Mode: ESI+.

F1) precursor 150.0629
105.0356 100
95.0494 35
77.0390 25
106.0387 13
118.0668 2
Tentative composition C9H9O2+. What was isolated is the M+1 isotope of that ion. Elutes at 0.6 min.

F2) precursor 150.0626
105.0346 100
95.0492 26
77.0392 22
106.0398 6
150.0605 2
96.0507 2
Tentative composition C9H9O2+. What was isolated is the M+1 isotope of that ion. Elutes at 0.7 min.

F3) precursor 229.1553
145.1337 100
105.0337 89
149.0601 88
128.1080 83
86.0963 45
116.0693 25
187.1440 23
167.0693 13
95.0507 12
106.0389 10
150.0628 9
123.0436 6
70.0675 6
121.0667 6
Tentative composition C11H21N2O3+. Elutes at 0.8 min.
Peak formulas, by exact mass: 86.0963 C5H12N+ (loss of C6H9NO3); 95.0507 C6H7O+ (loss of C5H14N2O2); 105.0337 C7H5O+ (loss of C4H16N2O2); 121.0667 C8H9O+ (loss of C3H12N2O2); 123.0436 C7H7O2+ (loss of C4H14N2O); 128.1080 C7H14NO+ (loss of C4H7NO2); 145.1337 C7H17N2O+ (loss of C4H4O2); 187.1440 C9H19N2O2+ (loss of C2H2O)

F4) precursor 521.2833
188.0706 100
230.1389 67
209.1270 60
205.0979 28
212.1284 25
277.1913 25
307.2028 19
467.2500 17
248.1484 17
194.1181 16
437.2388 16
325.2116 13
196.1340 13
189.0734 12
Ion C22H41N4O10+, likely [M+H]+ of C22H40N4O10; structure open. Likely class: Carboxylic acids and derivatives. This scan alone may not settle the call. Elutes at 0.9 min.
Peak formulas, by exact mass: 194.1181 C11H16NO2+; 196.1340 C11H18NO2+; 205.0979 C11H13N2O2+; 209.1270 C6H17N4O4+; 248.1484 C11H22NO5+

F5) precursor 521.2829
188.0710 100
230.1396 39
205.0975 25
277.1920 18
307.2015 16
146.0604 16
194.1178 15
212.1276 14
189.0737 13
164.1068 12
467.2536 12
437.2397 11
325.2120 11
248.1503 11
Ion C22H41N4O10+, likely [M+H]+ of C22H40N4O10; structure open. Likely class: Carboxylic acids and derivatives. This scan alone may not settle the call. Elutes at 0.9 min.
Peak formulas, by exact mass: 146.0604 C9H8NO+; 188.0710 C11H10NO2+; 194.1178 C11H16NO2+; 205.0975 C11H13N2O2+; 230.1396 C11H20NO4+; 248.1503 C11H22NO5+; 467.2536 C22H35N4O7+ (loss of 3 H2O)

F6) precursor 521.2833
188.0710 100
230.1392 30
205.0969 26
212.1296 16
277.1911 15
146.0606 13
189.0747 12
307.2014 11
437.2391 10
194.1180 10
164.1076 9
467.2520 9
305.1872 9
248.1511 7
Ion C22H41N4O10+, likely [M+H]+ of C22H40N4O10; structure open. Likely class: Carboxylic acids and derivatives. This scan alone may not settle the call. Elutes at 0.9 min.
Peak formulas, by exact mass: 146.0606 C9H8NO+; 164.1076 C10H14NO+; 188.0710 C11H10NO2+; 194.1180 C11H16NO2+; 205.0969 C11H13N2O2+; 212.1296 C11H18NO3+; 230.1392 C11H20NO4+; 248.1511 C11H22NO5+; 305.1872 C12H25N4O5+; 467.2520 C22H35N4O7+ (loss of 3 H2O)

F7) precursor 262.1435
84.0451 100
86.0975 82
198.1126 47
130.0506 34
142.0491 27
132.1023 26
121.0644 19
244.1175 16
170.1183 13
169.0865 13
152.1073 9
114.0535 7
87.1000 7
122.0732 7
Low-mass fragments fit 86.0975 C5H12N+. Candidate ion formulas, none certain: C15H20NO3+ (score 0.29, explains 73%). Elutes at 1.1 min.

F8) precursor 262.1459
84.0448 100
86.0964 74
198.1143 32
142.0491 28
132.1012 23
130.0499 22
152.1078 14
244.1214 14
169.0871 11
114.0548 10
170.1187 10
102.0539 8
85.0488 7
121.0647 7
Candidate ion formulas, none certain: C15H20NO3+ (score 0.86, explains 73%). If C15H20NO3+: main product ions: 198.1143 C10H16NO3+, 170.1187 C9H16NO2+, 169.0871 C9H13O3+, 152.1078 C9H14NO+, 121.0647 C8H9O+. Elutes at 1.1 min.

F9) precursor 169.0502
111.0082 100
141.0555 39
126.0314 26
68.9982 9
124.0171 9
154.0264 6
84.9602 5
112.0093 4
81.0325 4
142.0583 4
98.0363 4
Tentatively 2,6-Dimethoxyquinone, COC1=CC(=O)C=C(OC)C1=O (C8H8O4, [M+H]+). Elutes at 1.7 min.
Chance of each structure for C8H8O4 [M+H]+: 0.60 2,6-Dimethoxyquinone, COC1=CC(=O)C=C(OC)C1=O; 0.14 2,5-Dimethoxy-1,4-benzoquinone, COC1=CC(=O)C(OC)=CC1=O; 0.05 4,5-dimethoxycyclohexa-3,5-diene-1,2-dione, COC1=CC(=O)C(=O)C=C1OC; 0.04 3,5-dimethoxycyclohexa-3,5-diene-1,2-dione, COC1=CC(=O)C(=O)C(OC)=C1; 0.17 something else
Peak formulas, by exact mass: 68.9982 C3HO2+ (loss of C5H8O2); 81.0325 C5H5O+ (loss of C3H4O3); 111.0082 C5H3O3+ (loss of C3H6O); 141.0555 C7H9O3+ (loss of CO)

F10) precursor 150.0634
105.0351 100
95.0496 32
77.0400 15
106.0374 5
The ion is C9H9O2+. What was isolated is the M+1 isotope of that ion. Elutes at 1.7 min.

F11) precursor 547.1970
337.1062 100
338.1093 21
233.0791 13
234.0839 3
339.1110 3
Candidate ion formulas, none certain: C26H31N2O11+ (score 0.09, explains 100%). Elutes at 1.8 min.

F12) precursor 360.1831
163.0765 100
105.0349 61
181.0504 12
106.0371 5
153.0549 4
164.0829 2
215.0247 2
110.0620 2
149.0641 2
Tentatively Di(propylene glycol) dibenzoate, CC(COCC(C)OC(=O)c1ccccc1)OC(=O)c1ccccc1 (C20H22O5, [M+NH4]+). Elutes at 2.2 min.
Chance of each structure for C20H22O5 [M+NH4]+: 0.62 Di(propylene glycol) dibenzoate, CC(COCC(C)OC(=O)c1ccccc1)OC(=O)c1ccccc1; 0.14 2-(2-benzoyloxypropoxy)propyl benzoate, CC(COC(=O)c1ccccc1)OCC(C)OC(=O)c1ccccc1; 0.06 2-(1-benzoyloxypropan-2-yloxy)propyl benzoate, CC(COC(=O)c1ccccc1)OC(C)COC(=O)c1ccccc1; 0.04 3-(3-benzoyloxypropoxy)propyl benzoate, O=C(OCCCOCCCOC(=O)c1ccccc1)c1ccccc1; 0.14 something else
Peak formulas, by exact mass: 105.0349 C7H5O+; 163.0765 C10H11O2+ (loss of C10H15NO3); 181.0504 C9H9O4+ (loss of C11H17NO)

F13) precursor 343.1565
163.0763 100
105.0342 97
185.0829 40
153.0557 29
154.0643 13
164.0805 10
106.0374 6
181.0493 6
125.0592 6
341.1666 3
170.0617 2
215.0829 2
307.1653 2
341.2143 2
Tentatively Di(propylene glycol) dibenzoate, CC(COCC(C)OC(=O)c1ccccc1)OC(=O)c1ccccc1 (C20H22O5, [M+H]+). Elutes at 2.3 min.
Chance of each structure for C20H22O5 [M+H]+: 0.58 Di(propylene glycol) dibenzoate, CC(COCC(C)OC(=O)c1ccccc1)OC(=O)c1ccccc1; 0.11 2-(2-benzoyloxypropoxy)propyl benzoate, CC(COC(=O)c1ccccc1)OCC(C)OC(=O)c1ccccc1; 0.10 3-(3-benzoyloxypropoxy)propyl benzoate, O=C(OCCCOCCCOC(=O)c1ccccc1)c1ccccc1; 0.09 2-(1-benzoyloxypropan-2-yloxy)propyl benzoate, CC(COC(=O)c1ccccc1)OC(C)COC(=O)c1ccccc1; 0.12 something else
Peak formulas, by exact mass: 105.0342 C7H5O+; 125.0592 C7H9O2+; 153.0557 C8H9O3+ (loss of C12H14O2); 163.0763 C10H11O2+ (loss of C10H12O3); 181.0493 C9H9O4+ (loss of C11H14O); 185.0829 C9H13O4+ (loss of C11H10O)

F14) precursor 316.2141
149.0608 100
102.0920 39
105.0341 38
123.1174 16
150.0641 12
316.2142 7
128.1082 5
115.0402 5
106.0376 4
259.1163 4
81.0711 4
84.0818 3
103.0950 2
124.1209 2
Ion C16H30NO5+, likely [M+H]+ of C16H29NO5; structure open. This scan alone may not settle the call. Elutes at 2.3 min.
Chance of each structure for C16H29NO5 [M+H]+: 0.09 COC(=O)CCC(=O)OCCN1C(C)(C)CC(O)CC1(C)C; 0.03 CC1(C)CC(OC(=O)CCCC(=O)O)CC(C)(C)N1CCO (in silico); 0.88 something else
Peak formulas, by exact mass: 102.0920 C5H12NO+; 105.0341 C7H5O+; 115.0402 C5H7O3+; 123.1174 C9H15+ (loss of C7H15NO5); 128.1082 C7H14NO+ (loss of C9H16O4); 149.0608 C9H9O2+ (loss of C7H21NO3); 316.2142 C16H30NO5+ (precursor)

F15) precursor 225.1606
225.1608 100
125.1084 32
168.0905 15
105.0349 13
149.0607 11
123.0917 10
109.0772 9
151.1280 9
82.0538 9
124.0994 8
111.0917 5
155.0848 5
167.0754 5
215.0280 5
Ion C12H21N2O2+, likely [M+H]+ of C12H20N2O2; structure open. This scan alone may not settle the call. Elutes at 2.6 min.
Peak formulas, by exact mass: 105.0349 C7H5O+ (loss of C5H16N2O); 109.0772 C6H9N2+ (loss of C6H12O2); 111.0917 C6H11N2+ (loss of C6H10O2); 123.0917 C7H11N2+ (loss of C5H10O2); 125.1084 C7H13N2+ (loss of C5H8O2); 225.1608 C12H21N2O2+ (precursor)

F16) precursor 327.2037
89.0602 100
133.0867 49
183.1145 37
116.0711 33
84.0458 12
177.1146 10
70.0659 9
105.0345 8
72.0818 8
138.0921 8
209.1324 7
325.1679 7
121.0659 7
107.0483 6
Ion C18H31O3S+, likely [M+H]+ of C18H30O3S; structure open. This scan alone may not settle the call. Elutes at 2.6 min.
Peak formulas, by exact mass: 105.0345 C7H5O+; 107.0483 C7H7O+; 121.0659 C8H9O+; 209.1324 C16H17+ (loss of C2H14O3S)

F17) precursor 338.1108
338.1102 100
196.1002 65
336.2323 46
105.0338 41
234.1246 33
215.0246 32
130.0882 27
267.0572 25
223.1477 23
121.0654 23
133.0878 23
Tentative composition C18H18NaO5+. What was isolated is the M+1 isotope of that ion. Elutes at 2.7 min.

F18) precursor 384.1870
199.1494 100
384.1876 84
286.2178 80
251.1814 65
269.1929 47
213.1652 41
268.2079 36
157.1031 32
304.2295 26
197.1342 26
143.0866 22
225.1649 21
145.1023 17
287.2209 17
Ion C19H30NO5S+, likely [M+H]+ of C19H29NO5S; structure open. Elutes at 2.7 min.
Peak formulas, by exact mass: 143.0866 C11H11+; 145.1023 C11H13+; 157.1031 C12H13+; 197.1342 C15H17+ (loss of C4H13NO5S); 199.1494 C15H19+ (loss of C4H11NO5S); 213.1652 C16H21+ (loss of C3H9NO5S); 225.1649 C17H21+ (loss of C2H9NO5S); 269.1929 C16H29OS+ (loss of C3HNO4); 286.2178 C19H28NO+ (loss of H2O4S); 304.2295 C19H30NO2+ (loss of SO3); 384.1876 C19H30NO5S+ (precursor)

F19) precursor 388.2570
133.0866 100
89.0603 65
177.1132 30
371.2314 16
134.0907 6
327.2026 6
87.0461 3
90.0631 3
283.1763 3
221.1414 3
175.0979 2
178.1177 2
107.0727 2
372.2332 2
Likely Octaethylene glycol, OCCOCCOCCOCCOCCOCCOCCOCCO (C16H34O9, [M+NH4]+). Likely class: Organooxygen compounds. Elutes at 2.8 min.
Chance of each structure for C16H34O9 [M+NH4]+: 0.89 Octaethylene glycol, OCCOCCOCCOCCOCCOCCOCCOCCO; 0.11 something else
Peak formulas, by exact mass: 89.0603 C4H9O2+; 133.0866 C6H13O3+; 177.1132 C8H17O4+; 327.2026 C14H31O8+ (loss of C2H7NO); 371.2314 C16H35O9+ (loss of NH3)

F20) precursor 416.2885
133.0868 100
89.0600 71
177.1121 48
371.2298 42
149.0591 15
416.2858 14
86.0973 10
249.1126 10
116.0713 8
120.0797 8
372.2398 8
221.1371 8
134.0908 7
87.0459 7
Ion C18H42NO9+, likely [M+NH4]+ of C18H38O9; structure open. Likely class: Organooxygen compounds. Elutes at 2.8 min.
Chance of each structure for C18H38O9 [M+NH4]+: 0.41 3,6,9,12,15,18,21,24-octaoxahexacosan-1-ol, CCOCCOCCOCCOCCOCCOCCOCCOCCO; 0.59 something else
Peak formulas, by exact mass: 87.0459 C4H7O2+; 89.0600 C4H9O2+; 133.0868 C6H13O3+; 149.0591 C9H9O2+; 177.1121 C8H17O4+; 371.2298 C16H35O9+ (loss of C2H7N); 416.2858 C18H42NO9+ (precursor)

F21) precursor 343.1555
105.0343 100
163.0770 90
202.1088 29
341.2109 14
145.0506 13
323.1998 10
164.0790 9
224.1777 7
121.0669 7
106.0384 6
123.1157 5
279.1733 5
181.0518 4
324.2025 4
[M+H]+ of C20H22O5; a weak lead is Di(propylene glycol) dibenzoate, CC(COCC(C)OC(=O)c1ccccc1)OC(=O)c1ccccc1 or something close to it. This scan alone may not settle the call. Elutes at 2.9 min.
Chance of each structure for C20H22O5 [M+H]+: 0.28 Di(propylene glycol) dibenzoate, CC(COCC(C)OC(=O)c1ccccc1)OC(=O)c1ccccc1; 0.17 2-(2-benzoyloxypropoxy)propyl benzoate, CC(COC(=O)c1ccccc1)OCC(C)OC(=O)c1ccccc1; 0.09 3-(3-benzoyloxypropoxy)propyl benzoate, O=C(OCCCOCCCOC(=O)c1ccccc1)c1ccccc1; 0.46 something else
Peak formulas, by exact mass: 105.0343 C7H5O+; 121.0669 C8H9O+; 145.0506 C6H9O4+ (loss of C14H14O); 163.0770 C10H11O2+ (loss of C10H12O3); 181.0518 C9H9O4+ (loss of C11H14O)

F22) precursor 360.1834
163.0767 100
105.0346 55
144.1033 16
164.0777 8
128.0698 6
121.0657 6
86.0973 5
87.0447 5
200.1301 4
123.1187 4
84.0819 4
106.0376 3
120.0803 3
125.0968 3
Tentatively Di(propylene glycol) dibenzoate, CC(COCC(C)OC(=O)c1ccccc1)OC(=O)c1ccccc1 (C20H22O5, [M+NH4]+). Elutes at 3.0 min.
Chance of each structure for C20H22O5 [M+NH4]+: 0.60 Di(propylene glycol) dibenzoate, CC(COCC(C)OC(=O)c1ccccc1)OC(=O)c1ccccc1; 0.14 2-(2-benzoyloxypropoxy)propyl benzoate, CC(COC(=O)c1ccccc1)OCC(C)OC(=O)c1ccccc1; 0.06 2-(1-benzoyloxypropan-2-yloxy)propyl benzoate, CC(COC(=O)c1ccccc1)OC(C)COC(=O)c1ccccc1; 0.04 3-(3-benzoyloxypropoxy)propyl benzoate, O=C(OCCCOCCCOC(=O)c1ccccc1)c1ccccc1; 0.16 something else
Peak formulas, by exact mass: 87.0447 C4H7O2+; 105.0346 C7H5O+; 121.0657 C8H9O+; 163.0767 C10H11O2+ (loss of C10H15NO3); 200.1301 C10H18NO3+ (loss of C10H8O2)

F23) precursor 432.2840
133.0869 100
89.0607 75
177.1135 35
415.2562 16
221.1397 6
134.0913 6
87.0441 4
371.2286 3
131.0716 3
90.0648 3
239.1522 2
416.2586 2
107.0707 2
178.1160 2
Likely Nonaethylene glycol, OCCOCCOCCOCCOCCOCCOCCOCCOCCO (C18H38O10, [M+NH4]+). Likely class: Organooxygen compounds. Elutes at 3.0 min.
Chance of each structure for C18H38O10 [M+NH4]+: 0.88 Nonaethylene glycol, OCCOCCOCCOCCOCCOCCOCCOCCOCCO; 0.12 something else
Peak formulas, by exact mass: 87.0441 C4H7O2+; 89.0607 C4H9O2+; 133.0869 C6H13O3+; 177.1135 C8H17O4+; 221.1397 C10H21O5+; 415.2562 C18H39O10+ (loss of NH3)

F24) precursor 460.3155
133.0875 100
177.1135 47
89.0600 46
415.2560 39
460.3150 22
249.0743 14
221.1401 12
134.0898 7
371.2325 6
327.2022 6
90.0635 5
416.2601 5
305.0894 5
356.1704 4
Tentatively PEG-10EO, CCOCCOCCOCCOCCOCCOCCOCCOCCOCCO (C20H42O10, [M+NH4]+). Elutes at 3.0 min.
Chance of each structure for C20H42O10 [M+NH4]+: 0.52 PEG-10EO, CCOCCOCCOCCOCCOCCOCCOCCOCCOCCO; 0.48 something else
Peak formulas, by exact mass: 89.0600 C4H9O2+; 133.0875 C6H13O3+; 177.1135 C8H17O4+; 221.1401 C10H21O5+; 327.2022 C14H31O8+ (loss of C6H15NO2); 371.2325 C16H35O9+ (loss of C4H11NO); 415.2560 C18H39O10+ (loss of C2H7N); 460.3150 C20H46NO10+ (precursor)

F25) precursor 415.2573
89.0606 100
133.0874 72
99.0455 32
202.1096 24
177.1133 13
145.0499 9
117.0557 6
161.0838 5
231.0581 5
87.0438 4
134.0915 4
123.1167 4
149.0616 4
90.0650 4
Likely Nonaethylene glycol, OCCOCCOCCOCCOCCOCCOCCOCCOCCO (C18H38O10, [M+H]+). Elutes at 3.0 min.
Chance of each structure for C18H38O10 [M+H]+: 0.82 Nonaethylene glycol, OCCOCCOCCOCCOCCOCCOCCOCCOCCO; 0.18 something else
Peak formulas, by exact mass: 87.0438 C4H7O2+; 89.0606 C4H9O2+; 99.0455 C5H7O2+; 117.0557 C5H9O3+; 123.1167 C9H15+; 133.0874 C6H13O3+; 145.0499 C6H9O4+; 149.0616 C9H9O2+; 177.1133 C8H17O4+

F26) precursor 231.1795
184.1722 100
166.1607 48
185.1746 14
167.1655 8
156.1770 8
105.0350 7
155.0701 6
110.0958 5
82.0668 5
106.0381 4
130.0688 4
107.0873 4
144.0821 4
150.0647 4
Low-mass fragments fit 156.1770 C10H22N+. Elutes at 3.1 min.

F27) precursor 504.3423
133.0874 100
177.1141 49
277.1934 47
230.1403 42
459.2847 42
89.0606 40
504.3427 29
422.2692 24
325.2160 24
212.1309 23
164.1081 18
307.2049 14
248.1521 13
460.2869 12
The ion is C22H50NO11+. This scan alone may not settle the call. Elutes at 3.1 min.
Peak formulas, by exact mass: 89.0606 C4H9O2+; 133.0874 C6H13O3+; 164.1081 C10H14NO+; 177.1141 C8H17O4+; 212.1309 C11H18NO3+; 230.1403 C11H20NO4+; 248.1521 C11H22NO5+; 459.2847 C20H43O11+ (loss of C2H7N); 504.3427 C22H50NO11+ (precursor)

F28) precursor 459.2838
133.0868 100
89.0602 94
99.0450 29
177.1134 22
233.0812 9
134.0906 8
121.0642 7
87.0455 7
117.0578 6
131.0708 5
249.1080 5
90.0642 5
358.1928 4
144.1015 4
Likely decaethylene glycol, OCCOCCOCCOCCOCCOCCOCCOCCOCCOCCO (C20H42O11, [M+H]+). Likely class: Organooxygen compounds. Elutes at 3.1 min.
Chance of each structure for C20H42O11 [M+H]+: 0.74 decaethylene glycol, OCCOCCOCCOCCOCCOCCOCCOCCOCCOCCO; 0.26 something else
Peak formulas, by exact mass: 87.0455 C4H7O2+; 89.0602 C4H9O2+; 99.0450 C5H7O2+; 121.0642 C8H9O+; 131.0708 C6H11O3+; 133.0868 C6H13O3+; 177.1134 C8H17O4+; 233.0812 C13H13O4+

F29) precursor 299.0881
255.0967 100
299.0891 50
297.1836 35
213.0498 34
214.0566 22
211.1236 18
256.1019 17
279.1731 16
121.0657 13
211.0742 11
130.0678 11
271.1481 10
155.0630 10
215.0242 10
Tentative composition C16H15N2O2S+. This scan alone may not settle the call. Elutes at 3.1 min.
Peak formulas, by exact mass: 121.0657 C8H9O+ (loss of C8H6N2OS); 155.0630 C10H7N2+ (loss of C6H8O2S); 211.1236 C14H15N2+ (loss of C2O2S); 213.0498 C12H9N2S+ (loss of C4H6O2); 255.0967 C15H15N2S+ (loss of CO2); 299.0891 C16H15N2O2S+ (precursor)

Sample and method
Sample origin: Homo sapiens
Instrument: maXis
Preparation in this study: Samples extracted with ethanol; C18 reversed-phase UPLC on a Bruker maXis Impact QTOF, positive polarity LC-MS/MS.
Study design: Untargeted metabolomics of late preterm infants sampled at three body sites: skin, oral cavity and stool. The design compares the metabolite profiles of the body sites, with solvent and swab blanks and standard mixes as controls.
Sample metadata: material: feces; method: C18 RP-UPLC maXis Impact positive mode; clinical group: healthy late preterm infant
